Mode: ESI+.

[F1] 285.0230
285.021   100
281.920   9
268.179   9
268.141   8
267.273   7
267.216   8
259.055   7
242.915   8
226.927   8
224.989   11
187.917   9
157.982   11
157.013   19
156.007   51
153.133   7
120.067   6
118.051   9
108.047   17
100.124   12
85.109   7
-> The ion is C10H10ClN4O2S+. A better scan would help confirm this. Retention 2.9 min.

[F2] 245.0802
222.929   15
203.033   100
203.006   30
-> Mass differences fit C3H6 to 203.033. Tentative composition C14H13O4+. Retention 2.0 min.

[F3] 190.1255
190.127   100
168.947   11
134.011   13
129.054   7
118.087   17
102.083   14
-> Tentative composition C9H20NOS+. Retention 1.6 min.

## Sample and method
MS platform: maXis
Study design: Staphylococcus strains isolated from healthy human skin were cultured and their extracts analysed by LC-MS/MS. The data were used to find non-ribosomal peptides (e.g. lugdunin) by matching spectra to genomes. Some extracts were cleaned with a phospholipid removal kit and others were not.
Run details: run type: pooled QC
Data set: Staphylococcus healthy skin isolates
